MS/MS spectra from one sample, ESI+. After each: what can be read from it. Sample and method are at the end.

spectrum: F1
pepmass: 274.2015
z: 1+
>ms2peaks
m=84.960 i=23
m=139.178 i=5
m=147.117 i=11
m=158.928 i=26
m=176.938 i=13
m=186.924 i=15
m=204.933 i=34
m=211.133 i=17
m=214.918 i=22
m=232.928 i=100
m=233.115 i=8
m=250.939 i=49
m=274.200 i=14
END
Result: Composition C14H28NO4+; not identified further. This scan alone may not settle the call. Some main peaks are unassigned, so the spectrum may be mixed. Elutes at 3.9 min.

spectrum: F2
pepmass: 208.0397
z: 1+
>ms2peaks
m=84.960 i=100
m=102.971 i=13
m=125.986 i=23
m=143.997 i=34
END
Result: Likely calcium adduct ion: CaC7H10N3O2+. Estimated probability 0.80. Elutes at 3.9 min.

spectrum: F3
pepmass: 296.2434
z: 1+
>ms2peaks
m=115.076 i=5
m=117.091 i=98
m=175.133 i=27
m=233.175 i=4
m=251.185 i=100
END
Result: Tentatively CCOCC(C)OCC(C)OCC(C)OCC(C)O (C14H30O5, [M+NH4]+). Likely class: Organooxygen compounds. Estimated probability 0.62. Elutes at 4.0 min.
Chance of each structure for C14H30O5 [M+NH4]+: CCOCC(C)OCC(C)OCC(C)OCC(C)O: 62%; 2-[2-[2-(2-ethoxypropoxy)propoxy]propoxy]propan-1-ol, CCOC(C)COC(C)COC(C)COC(C)CO: 6%; none of these: 32%
Annotated peaks: 251.185: C12H27O5+ (loss of C2H7N); 233.175: C12H25O4+ (loss of C2H9NO); 117.091: C6H13O2+; 115.076: C6H11O2+

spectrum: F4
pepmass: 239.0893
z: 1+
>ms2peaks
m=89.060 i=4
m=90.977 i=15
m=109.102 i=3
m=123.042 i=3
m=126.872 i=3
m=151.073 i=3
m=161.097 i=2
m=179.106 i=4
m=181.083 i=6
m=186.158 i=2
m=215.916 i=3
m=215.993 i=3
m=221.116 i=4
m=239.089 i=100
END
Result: Composition C10H16NaO5+; not identified further. Another ion of the same compound would help confirm this. Elutes at 4.0 min.

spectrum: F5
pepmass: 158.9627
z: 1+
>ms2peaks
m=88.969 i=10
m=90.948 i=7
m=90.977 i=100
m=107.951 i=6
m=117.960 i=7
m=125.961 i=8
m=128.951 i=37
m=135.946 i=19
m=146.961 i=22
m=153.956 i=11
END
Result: Likely inorganic or metal-containing ion. Estimated probability 0.80. Elutes at 4.0 min.

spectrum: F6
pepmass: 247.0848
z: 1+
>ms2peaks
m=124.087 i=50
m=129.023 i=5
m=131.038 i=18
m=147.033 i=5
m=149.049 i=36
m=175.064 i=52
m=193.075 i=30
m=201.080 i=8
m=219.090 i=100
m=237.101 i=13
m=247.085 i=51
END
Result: Likely calcium adduct ion: CaC9H19O5+. Estimated probability 0.63. Elutes at 4.0 min.

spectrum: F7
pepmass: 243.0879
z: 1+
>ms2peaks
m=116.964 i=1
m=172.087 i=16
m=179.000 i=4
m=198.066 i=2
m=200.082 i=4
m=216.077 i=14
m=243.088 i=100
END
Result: Likely lumichrome, Cc1cc2nc3[nH]c(=O)[nH]c(=O)c3nc2cc1C (C12H10N4O2, [M+H]+). Likely class: Pteridines and derivatives. Estimated probability 0.76. Elutes at 4.0 min.
Chance of each structure for C12H10N4O2 [M+H]+: lumichrome, Cc1cc2nc3[nH]c(=O)[nH]c(=O)c3nc2cc1C: 76%; none of these: 24%
Annotated peaks: 243.088: precursor; 216.077: C11H10N3O2+ (loss of HCN); 200.082: C11H10N3O+ (loss of HNCO); 198.066: C11H8N3O+ (loss of CH3NO); 172.087: C10H10N3+ (loss of C2HNO2)

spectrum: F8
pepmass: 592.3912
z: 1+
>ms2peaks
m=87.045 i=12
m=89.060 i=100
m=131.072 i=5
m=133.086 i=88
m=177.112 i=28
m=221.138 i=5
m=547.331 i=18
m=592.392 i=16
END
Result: Likely formula C26H54O13 ([M+NH4]+, ion C26H58NO13+). Likely class: Organooxygen compounds. Estimated probability 0.77. Elutes at 4.0 min.
Chance of each structure for C26H54O13 [M+NH4]+: CCOCCOCCOCCOCCOCCOCCOCCOCCOCCOCCOCCOCCO: 43%; OCCOCCOCCOCCOCCOCCCCOCCOCCOCCOCCOCCOCCO: 5%; none of these: 52%
Annotated peaks: 592.392: precursor; 221.138: C10H21O5+; 177.112: C8H17O4+; 133.086: C6H13O3+; 131.072: C6H11O3+; 89.060: C4H9O2+; 87.045: C4H7O2+

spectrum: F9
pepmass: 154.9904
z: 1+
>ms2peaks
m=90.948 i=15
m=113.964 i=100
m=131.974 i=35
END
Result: Likely inorganic or metal-containing ion. Estimated probability 0.80. Elutes at 4.1 min.

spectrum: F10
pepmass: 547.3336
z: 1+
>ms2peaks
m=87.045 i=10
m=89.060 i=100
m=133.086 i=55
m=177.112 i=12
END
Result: Likely dodecaethylene glycol, OCCOCCOCCOCCOCCOCCOCCOCCOCCOCCOCCOCCO (C24H50O13, [M+H]+). Likely class: Organooxygen compounds. Estimated probability 0.84. Elutes at 4.1 min.
Chance of each structure for C24H50O13 [M+H]+: dodecaethylene glycol, OCCOCCOCCOCCOCCOCCOCCOCCOCCOCCOCCOCCO: 84%; none of these: 16%
Annotated peaks: 177.112: C8H17O4+ (*CCOCCOCCOCCO); 133.086: C6H13O3+ (*CCOCCOCCO); 89.060: C4H9O2+ (*CCOCCO); 87.045: C4H7O2+

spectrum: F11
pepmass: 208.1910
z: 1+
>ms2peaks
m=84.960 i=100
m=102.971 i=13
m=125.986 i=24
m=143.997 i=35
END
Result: Tentative composition C10H26NO3+. The call may need more than this one scan. Some main peaks are unassigned, so the spectrum may be mixed. Elutes at 4.1 min.

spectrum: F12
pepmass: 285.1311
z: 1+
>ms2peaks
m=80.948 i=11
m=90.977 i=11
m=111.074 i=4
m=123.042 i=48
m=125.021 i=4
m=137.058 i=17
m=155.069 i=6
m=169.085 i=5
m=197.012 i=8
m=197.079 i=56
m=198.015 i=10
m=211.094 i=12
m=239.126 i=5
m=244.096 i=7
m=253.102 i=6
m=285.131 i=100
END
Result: Tentative composition C12H22NaO6+. Estimated probability 0.83. Elutes at 4.1 min.
Annotated peaks: 285.131: precursor; 239.126: C11H20NaO4+ (loss of CH2O2); 211.094: C9H16NaO4+ (loss of C3H6O2); 197.079: C8H14NaO4+ (loss of C4H8O2); 169.085: C7H14NaO3+; 155.069: C6H12NaO3+; 137.058: C6H10NaO2+; 125.021: C4H6NaO3+; 123.042: C5H8NaO2+

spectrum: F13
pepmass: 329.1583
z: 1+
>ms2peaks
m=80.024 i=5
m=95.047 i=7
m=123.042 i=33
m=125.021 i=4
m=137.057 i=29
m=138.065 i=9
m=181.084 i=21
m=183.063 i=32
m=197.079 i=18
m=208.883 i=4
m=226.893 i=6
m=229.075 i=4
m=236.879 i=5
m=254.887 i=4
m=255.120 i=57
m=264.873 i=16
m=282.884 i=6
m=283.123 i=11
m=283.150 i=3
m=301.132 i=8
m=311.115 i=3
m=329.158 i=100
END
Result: Likely formula C14H26O7 ([M+Na]+, ion C14H26NaO7+). Estimated probability 0.79. Elutes at 4.2 min.
Annotated peaks: 329.158: precursor; 255.120: C11H20NaO5+ (loss of C3H6O2); 197.079: C8H14NaO4+; 183.063: C7H12NaO4+; 181.084: C8H14NaO3+; 137.057: C6H10NaO2+; 125.021: C4H6NaO3+; 123.042: C5H8NaO2+; 95.047: C4H8NaO+

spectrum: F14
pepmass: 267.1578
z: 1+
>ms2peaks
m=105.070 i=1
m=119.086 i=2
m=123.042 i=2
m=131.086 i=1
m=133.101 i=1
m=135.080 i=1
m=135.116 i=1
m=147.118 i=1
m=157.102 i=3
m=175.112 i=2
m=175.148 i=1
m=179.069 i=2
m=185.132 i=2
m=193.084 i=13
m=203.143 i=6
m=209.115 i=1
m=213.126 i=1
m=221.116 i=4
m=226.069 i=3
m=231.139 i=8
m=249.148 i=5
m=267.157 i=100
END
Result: Tentative composition C13H24NaO4+. Another ion of the same compound would help confirm this. Estimated probability 0.67. Elutes at 4.3 min.
Annotated peaks: 267.157: precursor; 221.116: C11H18NaO3+ (loss of C2H6O); 209.115: C10H18NaO3+ (loss of C3H6O); 193.084: C9H14NaO3+ (loss of C4H10O); 179.069: C8H12NaO3+ (loss of C5H12O); 175.148: C13H19+ (loss of H5NaO4); 175.112: C12H15O+ (loss of CH9NaO3); 157.102: C12H13+; 147.118: C11H15+; 135.116: C10H15+; 135.080: C9H11O+; 133.101: C10H13+; 131.086: C10H11+; 123.042: C5H8NaO2+; 119.086: C9H11+; 105.070: C8H9+

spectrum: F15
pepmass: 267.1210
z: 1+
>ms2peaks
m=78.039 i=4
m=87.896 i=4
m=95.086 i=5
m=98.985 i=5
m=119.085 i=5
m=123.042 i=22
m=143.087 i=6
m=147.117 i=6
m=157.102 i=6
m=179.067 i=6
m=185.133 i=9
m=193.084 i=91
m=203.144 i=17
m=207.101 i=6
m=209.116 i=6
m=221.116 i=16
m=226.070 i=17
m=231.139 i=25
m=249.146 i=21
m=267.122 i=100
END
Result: Tentative composition C12H20NaO5+. Another ion of the same compound would help confirm this. Estimated probability 0.79. Elutes at 4.3 min.
Annotated peaks: 267.122: precursor; 221.116: C11H18NaO3+ (loss of CH2O2); 209.116: C10H18NaO3+ (loss of C2H2O2); 207.101: C12H15O3+ (loss of H5NaO2); 193.084: C9H14NaO3+ (loss of C3H6O2); 179.067: C8H12NaO3+ (loss of C4H8O2); 147.117: C11H15+; 123.042: C5H8NaO2+; 119.085: C9H11+; 95.086: C7H11+

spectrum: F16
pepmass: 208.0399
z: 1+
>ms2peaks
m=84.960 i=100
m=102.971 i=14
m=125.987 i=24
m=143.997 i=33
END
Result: Likely calcium adduct ion: CaC7H10N3O2+. Estimated probability 0.80. Elutes at 4.3 min.

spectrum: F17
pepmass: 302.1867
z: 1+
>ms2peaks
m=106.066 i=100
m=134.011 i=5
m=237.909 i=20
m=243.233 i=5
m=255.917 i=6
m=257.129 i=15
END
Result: Tentative composition C17H24N3O2+. Estimated probability 0.58. Elutes at 4.3 min.
Annotated peaks: 257.129: C15H17N2O2+ (loss of C2H7N); 106.066: C7H8N+

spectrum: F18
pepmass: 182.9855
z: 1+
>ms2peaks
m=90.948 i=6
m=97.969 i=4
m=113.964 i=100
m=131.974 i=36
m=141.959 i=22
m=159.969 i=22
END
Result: Likely inorganic or metal-containing ion. Estimated probability 0.80. Elutes at 4.3 min.

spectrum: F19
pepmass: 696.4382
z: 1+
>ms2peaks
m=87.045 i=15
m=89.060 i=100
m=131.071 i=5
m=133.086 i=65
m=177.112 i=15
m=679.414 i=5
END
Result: Likely HO-PEG15-OH, OCCOCCOCCOCCOCCOCCOCCOCCOCCOCCOCCOCCOCCOCCOCCO (C30H62O16, [M+NH4]+). Likely class: Organooxygen compounds. Estimated probability 0.89. Elutes at 4.4 min.
Chance of each structure for C30H62O16 [M+NH4]+: HO-PEG15-OH, OCCOCCOCCOCCOCCOCCOCCOCCOCCOCCOCCOCCOCCOCCOCCO: 89%; none of these: 11%
Annotated peaks: 177.112: C8H17O4+ (*CCOCCOCCOCCO); 133.086: C6H13O3+ (*CCOCCOCCO); 131.071: C6H11O3+; 89.060: C4H9O2+ (*CCOCCO); 87.045: C4H7O2+

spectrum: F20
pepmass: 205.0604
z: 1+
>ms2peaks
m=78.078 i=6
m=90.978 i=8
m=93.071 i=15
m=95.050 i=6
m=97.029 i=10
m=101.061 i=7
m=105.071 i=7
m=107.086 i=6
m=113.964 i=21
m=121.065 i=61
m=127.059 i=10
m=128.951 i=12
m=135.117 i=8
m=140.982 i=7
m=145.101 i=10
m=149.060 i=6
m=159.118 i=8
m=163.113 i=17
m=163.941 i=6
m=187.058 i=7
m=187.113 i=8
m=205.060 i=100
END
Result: Composition C6H15NaO4P+; not identified further. Another ion of the same compound would help confirm this. Elutes at 4.4 min.

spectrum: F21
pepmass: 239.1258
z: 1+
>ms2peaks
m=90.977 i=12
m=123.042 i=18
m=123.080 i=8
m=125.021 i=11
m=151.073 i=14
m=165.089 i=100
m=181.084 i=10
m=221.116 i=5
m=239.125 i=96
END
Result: Likely formula C11H20O4 ([M+Na]+, ion C11H20NaO4+). Estimated probability 0.81. Elutes at 4.5 min.
Annotated peaks: 239.125: precursor; 221.116: C11H18NaO3+ (loss of H2O); 181.084: C8H14NaO3+ (loss of C3H6O); 165.089: C8H14NaO2+ (loss of C3H6O2); 151.073: C7H12NaO2+ (loss of C4H8O2); 125.021: C4H6NaO3+; 123.080: C8H11O+; 123.042: C5H8NaO2+

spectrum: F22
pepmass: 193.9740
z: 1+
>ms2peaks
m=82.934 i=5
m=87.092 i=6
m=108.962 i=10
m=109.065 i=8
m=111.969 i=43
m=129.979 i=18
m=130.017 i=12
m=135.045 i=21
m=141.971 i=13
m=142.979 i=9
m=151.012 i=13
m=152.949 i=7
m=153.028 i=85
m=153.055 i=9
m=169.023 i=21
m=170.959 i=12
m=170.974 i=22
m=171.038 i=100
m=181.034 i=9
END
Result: No formula scored well. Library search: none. Elutes at 4.6 min.

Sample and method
Organism: Mus musculus
Instrument: Q Exactive
Preparation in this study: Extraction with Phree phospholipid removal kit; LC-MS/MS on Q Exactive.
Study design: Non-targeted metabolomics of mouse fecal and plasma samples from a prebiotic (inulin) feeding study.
Extract: Phree phospholipid removal kit
Treatment: inulin prebiotic
Data set: Plasma and Fecal Samples
Keywords: metabolomics, plasma
Repository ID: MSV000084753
